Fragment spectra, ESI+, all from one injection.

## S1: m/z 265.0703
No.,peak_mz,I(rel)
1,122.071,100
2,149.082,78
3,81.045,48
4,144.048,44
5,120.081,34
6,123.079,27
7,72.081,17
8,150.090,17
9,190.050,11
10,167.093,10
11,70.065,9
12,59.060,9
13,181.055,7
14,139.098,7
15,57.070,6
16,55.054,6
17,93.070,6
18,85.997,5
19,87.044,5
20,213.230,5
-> Composition C12H10N4NaO2+; not identified further. This ion alone may not settle the call. RT = 4.9 min

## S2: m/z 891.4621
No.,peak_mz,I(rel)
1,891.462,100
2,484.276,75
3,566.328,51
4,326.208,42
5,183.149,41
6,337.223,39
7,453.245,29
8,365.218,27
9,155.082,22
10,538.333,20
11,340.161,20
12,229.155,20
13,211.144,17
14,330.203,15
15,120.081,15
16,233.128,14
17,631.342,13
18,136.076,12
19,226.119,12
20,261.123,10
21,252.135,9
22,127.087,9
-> Low-mass fragments fit 155.082 C7H11N2O2+, 136.076 C8H10NO+, 127.087 C6H11N2O+, 120.081 C8H10N+. Commonly read as 136.076 (tyrosine immonium), 120.081 (phenylalanine immonium), though other structures fit. RT = 4.9 min

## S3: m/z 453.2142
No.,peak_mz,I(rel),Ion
1,215.140,100,C10H19N2O3+
2,70.065,92,C4H8N+
3,211.181,59,C12H23N2O+
4,260.140,58,C14H18N3O2+ (loss of C10H11NO3)
5,195.150,56,C11H19N2O+
6,129.066,41,C5H9N2O2+
7,239.176,40,C13H23N2O2+
8,154.159,38,C10H20N+
9,187.087,34,C11H11N2O+
10,132.081,32,C9H10N+
11,223.145,30,C12H19N2O2+
12,340.224,29,
13,288.136,26,
14,86.096,23,C5H12N+
15,167.155,21,C10H19N2+
16,84.081,19,C5H10N+
17,85.040,19,C3H5N2O+
18,159.092,16,C10H11N2+
19,98.096,14,C6H12N+
20,116.071,14,C5H10NO2+
21,74.060,13,C3H8NO+
22,197.165,11,C11H21N2O+
-> Tentatively CC(O)C(N)C(=O)NC(Cc1c[nH]c2ccccc12)C(=O)NC(Cc1ccccc1)C(=O)O or a related isomer (C24H28N4O5, [M+H]+). Class: Polypeptides. Confidence 0.52. RT = 4.9 min.
Possible structures for C24H28N4O5 [M+H]+ (probability): CC(O)C(N)C(=O)NC(Cc1c[nH]c2ccccc12)C(=O)NC(Cc1ccccc1)C(=O)O (0.37) | not listed (0.63)

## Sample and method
Organism or sample type: Escherichia coli
MS platform: Orbitrap ID-X
Extract: XAD resin
Method: Orbitrap ID-X LC-MS/MS
Data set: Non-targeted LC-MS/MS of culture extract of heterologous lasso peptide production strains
